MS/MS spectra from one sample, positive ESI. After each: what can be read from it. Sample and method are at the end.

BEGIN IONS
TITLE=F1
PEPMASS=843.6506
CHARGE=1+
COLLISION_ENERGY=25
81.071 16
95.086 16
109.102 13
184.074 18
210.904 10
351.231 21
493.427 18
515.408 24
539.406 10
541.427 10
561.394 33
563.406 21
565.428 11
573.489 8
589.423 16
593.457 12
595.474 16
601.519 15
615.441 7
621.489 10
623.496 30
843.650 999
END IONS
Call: By mass alone: 109.102 C8H13+, 95.086 C7H11+, 81.071 C6H9+. No formula scored well. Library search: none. tR 15.1 min.

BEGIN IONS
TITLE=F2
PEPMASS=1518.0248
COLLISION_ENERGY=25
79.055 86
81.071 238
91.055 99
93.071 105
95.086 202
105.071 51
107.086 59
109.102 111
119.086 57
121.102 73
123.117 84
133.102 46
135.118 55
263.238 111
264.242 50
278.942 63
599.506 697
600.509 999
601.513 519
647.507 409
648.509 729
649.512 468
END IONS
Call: Ion formula probably C85H148NO17P2+. The selected precursor is its M+1 isotope peak. tR 15.2 min.

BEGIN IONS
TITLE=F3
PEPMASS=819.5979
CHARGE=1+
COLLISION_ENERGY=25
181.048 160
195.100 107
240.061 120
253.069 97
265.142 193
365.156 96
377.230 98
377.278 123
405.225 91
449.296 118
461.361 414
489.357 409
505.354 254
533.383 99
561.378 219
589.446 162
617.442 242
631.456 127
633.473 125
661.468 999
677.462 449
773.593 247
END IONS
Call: Precursor loses CH2O2 to 773.593. No formula scored well. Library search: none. tR 15.2 min.

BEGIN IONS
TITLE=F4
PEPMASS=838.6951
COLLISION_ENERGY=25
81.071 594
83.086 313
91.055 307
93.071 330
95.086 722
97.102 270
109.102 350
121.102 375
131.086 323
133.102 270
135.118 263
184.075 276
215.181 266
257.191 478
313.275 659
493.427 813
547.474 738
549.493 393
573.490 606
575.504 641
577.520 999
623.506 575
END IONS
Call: Ion formula probably C53H92NO6+. Class: Glycerolipids. (p = 0.76). tR 15.3 min.
Peaks:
81.071 C6H9+
83.086 C6H11+
91.055 C7H7+
93.071 C7H9+
95.086 C7H11+
97.102 C7H13+
109.102 C8H13+
121.102 C9H13+
131.086 C10H11+
133.102 C10H13+
135.118 C10H15+
184.075 C9H12O4+•
215.181 C16H23+
257.191 C18H25O+
493.427 C31H57O4+
549.493 C35H65O4+
623.506 C41H67O4+

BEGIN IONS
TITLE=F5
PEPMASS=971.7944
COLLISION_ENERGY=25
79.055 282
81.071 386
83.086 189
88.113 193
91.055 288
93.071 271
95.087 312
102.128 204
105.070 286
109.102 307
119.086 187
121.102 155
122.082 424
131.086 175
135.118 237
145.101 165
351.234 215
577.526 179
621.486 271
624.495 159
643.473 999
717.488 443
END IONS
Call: The ion is C63H104NO6+. Class: Glycerolipids. The selected precursor is its M+1 isotope peak. (p = 0.97). tR 15.4 min.

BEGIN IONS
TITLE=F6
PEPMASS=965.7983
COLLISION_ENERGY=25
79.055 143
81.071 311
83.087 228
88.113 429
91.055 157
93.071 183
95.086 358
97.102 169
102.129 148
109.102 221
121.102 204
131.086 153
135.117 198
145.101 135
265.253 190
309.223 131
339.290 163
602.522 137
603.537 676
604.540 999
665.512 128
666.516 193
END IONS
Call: By mass alone: 131.086 C10H11+, 121.102 C9H13+, 109.102 C8H13+, 102.129 C6H16N+, 97.102 C7H13+, 95.086 C7H11+, 93.071 C7H9+, 91.055 C7H7+, 88.113 C5H14N+, 83.087 C6H11+, 81.071 C6H9+, 79.055 C6H7+. Possible markers: 91.055 (benzyl or tropylium). No formula scored well. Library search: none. tR 15.5 min.

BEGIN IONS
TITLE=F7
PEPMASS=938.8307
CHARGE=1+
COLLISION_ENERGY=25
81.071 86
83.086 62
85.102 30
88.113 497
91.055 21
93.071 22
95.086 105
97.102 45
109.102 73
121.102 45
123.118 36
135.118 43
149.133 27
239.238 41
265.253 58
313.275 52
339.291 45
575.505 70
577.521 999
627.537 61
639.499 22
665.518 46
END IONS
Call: By mass alone: 109.102 C8H13+, 95.086 C7H11+, 88.113 C5H14N+, 83.086 C6H11+, 81.071 C6H9+. No formula scored well. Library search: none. tR 15.9 min.

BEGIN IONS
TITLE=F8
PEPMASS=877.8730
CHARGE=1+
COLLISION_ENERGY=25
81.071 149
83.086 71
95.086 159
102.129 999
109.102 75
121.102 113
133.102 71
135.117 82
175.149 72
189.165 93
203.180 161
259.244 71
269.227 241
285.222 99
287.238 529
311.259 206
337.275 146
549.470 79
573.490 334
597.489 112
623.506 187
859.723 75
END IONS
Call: By mass alone: 135.117 C10H15+, 133.102 C10H13+, 121.102 C9H13+, 109.102 C8H13+, 102.129 C6H16N+, 95.086 C7H11+, 83.086 C6H11+, 81.071 C6H9+. No formula scored well. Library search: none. tR 16.0 min.

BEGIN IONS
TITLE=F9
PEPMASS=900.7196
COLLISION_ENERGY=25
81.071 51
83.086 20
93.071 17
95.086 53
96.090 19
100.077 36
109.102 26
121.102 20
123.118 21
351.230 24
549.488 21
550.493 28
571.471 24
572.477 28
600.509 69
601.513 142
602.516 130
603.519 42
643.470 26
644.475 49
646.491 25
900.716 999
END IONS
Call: Ion formula probably C57H96NaO6+. The selected precursor is its M+1 isotope peak. The spectrum may be mixed. tR 16.1 min.

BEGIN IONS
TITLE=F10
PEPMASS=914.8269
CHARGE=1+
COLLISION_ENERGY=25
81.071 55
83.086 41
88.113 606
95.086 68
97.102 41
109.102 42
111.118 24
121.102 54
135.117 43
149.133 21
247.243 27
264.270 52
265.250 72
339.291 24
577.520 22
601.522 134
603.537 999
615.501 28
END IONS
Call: By mass alone: 121.102 C9H13+, 95.086 C7H11+, 88.113 C5H14N+, 81.071 C6H9+. No formula scored well. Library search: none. tR 16.2 min.

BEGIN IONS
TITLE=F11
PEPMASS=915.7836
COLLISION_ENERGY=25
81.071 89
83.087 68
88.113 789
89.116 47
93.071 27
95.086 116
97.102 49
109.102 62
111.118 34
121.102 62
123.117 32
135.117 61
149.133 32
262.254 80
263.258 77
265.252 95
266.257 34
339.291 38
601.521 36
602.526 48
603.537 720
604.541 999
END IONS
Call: Ion formula probably C57H104NO7+. Class: Glycerolipids. The selected precursor is its M+1 isotope peak. (p = 0.89) The spectrum may be mixed. tR 16.2 min.

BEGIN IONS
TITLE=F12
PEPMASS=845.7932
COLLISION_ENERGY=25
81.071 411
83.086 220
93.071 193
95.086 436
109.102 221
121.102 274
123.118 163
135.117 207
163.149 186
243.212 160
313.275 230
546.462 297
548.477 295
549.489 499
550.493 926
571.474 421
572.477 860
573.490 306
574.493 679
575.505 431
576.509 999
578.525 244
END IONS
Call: By mass alone: 135.117 C10H15+, 123.118 C9H15+, 121.102 C9H13+, 109.102 C8H13+, 95.086 C7H11+, 93.071 C7H9+, 83.086 C6H11+, 81.071 C6H9+. No formula scored well. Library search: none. The spectrum may be mixed. tR 16.3 min.

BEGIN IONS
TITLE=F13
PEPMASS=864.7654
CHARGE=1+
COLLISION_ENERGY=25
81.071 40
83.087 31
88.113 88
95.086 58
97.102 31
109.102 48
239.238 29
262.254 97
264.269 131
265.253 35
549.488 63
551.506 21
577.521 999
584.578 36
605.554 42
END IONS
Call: Ion formula probably C53H102NO7+. tR 16.4 min.
Peaks:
81.071 C6H9+
95.086 C7H11+
109.102 C8H13+
262.254 C18H32N+
577.521 C37H69O4+
605.554 C39H73O4+

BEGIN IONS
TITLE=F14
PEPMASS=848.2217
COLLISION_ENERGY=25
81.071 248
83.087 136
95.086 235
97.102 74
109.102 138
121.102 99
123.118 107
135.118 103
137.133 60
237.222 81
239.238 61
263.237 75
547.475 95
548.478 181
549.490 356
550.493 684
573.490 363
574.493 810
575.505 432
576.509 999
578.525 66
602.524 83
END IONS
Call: By mass alone: 137.133 C10H17+, 135.118 C10H15+, 123.118 C9H15+, 121.102 C9H13+, 109.102 C8H13+, 97.102 C7H13+, 95.086 C7H11+, 83.087 C6H11+, 81.071 C6H9+. No formula scored well. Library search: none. tR 16.5 min.

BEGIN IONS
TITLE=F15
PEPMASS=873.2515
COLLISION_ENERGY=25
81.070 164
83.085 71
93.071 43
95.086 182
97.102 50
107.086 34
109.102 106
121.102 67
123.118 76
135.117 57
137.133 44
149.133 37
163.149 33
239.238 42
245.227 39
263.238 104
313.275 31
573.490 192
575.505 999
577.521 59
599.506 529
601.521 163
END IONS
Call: By mass alone: 135.117 C10H15+, 123.118 C9H15+, 121.102 C9H13+, 109.102 C8H13+, 95.086 C7H11+, 81.070 C6H9+. No formula scored well. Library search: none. The spectrum may be mixed. tR 16.5 min.

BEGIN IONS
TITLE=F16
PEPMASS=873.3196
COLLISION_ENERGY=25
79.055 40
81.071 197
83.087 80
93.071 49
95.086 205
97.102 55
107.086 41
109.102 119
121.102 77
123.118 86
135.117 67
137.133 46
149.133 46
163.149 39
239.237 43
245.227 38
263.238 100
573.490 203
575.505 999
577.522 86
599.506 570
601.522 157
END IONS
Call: By mass alone: 135.117 C10H15+, 123.118 C9H15+, 121.102 C9H13+, 109.102 C8H13+, 97.102 C7H13+, 95.086 C7H11+, 83.087 C6H11+, 81.071 C6H9+. No formula scored well. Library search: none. The spectrum may be mixed. tR 16.5 min.

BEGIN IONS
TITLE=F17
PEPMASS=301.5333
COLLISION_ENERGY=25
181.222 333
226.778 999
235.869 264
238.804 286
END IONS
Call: Reads as inorganic or metal-containing ion. (p = 0.65) The spectrum may be mixed. tR 16.5 min.

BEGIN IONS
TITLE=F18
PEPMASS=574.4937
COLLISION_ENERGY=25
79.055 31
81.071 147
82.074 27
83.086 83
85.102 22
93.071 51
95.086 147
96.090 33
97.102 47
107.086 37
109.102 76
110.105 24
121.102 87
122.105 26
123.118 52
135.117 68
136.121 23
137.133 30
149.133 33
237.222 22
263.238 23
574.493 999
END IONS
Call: By mass alone: 149.133 C11H17+, 137.133 C10H17+, 135.117 C10H15+, 123.118 C9H15+, 121.102 C9H13+, 109.102 C8H13+, 107.086 C8H11+, 97.102 C7H13+, 95.086 C7H11+, 93.071 C7H9+, 85.102 C6H13+, 83.086 C6H11+, 81.071 C6H9+, 79.055 C6H7+. No formula scored well. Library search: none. tR 16.5 min.

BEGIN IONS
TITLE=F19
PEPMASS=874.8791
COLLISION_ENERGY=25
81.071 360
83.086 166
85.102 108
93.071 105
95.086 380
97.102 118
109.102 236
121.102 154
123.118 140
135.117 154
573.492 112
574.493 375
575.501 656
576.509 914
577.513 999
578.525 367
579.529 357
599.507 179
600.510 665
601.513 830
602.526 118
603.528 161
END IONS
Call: By mass alone: 135.117 C10H15+, 123.118 C9H15+, 121.102 C9H13+, 109.102 C8H13+, 97.102 C7H13+, 95.086 C7H11+, 93.071 C7H9+, 85.102 C6H13+, 83.086 C6H11+, 81.071 C6H9+. No formula scored well. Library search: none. The spectrum may be mixed. tR 16.5 min.

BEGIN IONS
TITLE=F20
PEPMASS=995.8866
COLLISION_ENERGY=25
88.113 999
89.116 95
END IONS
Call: Ion formula probably C64H116NO6+. The selected precursor is its M+1 isotope peak. (p = 0.71). tR 16.6 min.

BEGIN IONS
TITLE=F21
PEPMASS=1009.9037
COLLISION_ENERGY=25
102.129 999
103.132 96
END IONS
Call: The ion is C65H118NO6+. The selected precursor is its M+1 isotope peak. (p = 0.92). tR 16.6 min.

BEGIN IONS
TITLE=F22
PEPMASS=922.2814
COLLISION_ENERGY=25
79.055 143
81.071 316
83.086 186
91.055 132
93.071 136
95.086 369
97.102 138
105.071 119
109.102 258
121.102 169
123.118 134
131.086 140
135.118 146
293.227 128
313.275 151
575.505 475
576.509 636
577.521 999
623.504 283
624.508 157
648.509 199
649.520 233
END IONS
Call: By mass alone: 135.118 C10H15+, 131.086 C10H11+, 123.118 C9H15+, 121.102 C9H13+, 109.102 C8H13+, 105.071 C8H9+, 97.102 C7H13+, 95.086 C7H11+, 93.071 C7H9+, 91.055 C7H7+, 83.086 C6H11+, 81.071 C6H9+, 79.055 C6H7+. No formula scored well. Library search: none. tR 16.6 min.

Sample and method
MS platform: Thermo Q Exactive Plus Orbitrap
Sample: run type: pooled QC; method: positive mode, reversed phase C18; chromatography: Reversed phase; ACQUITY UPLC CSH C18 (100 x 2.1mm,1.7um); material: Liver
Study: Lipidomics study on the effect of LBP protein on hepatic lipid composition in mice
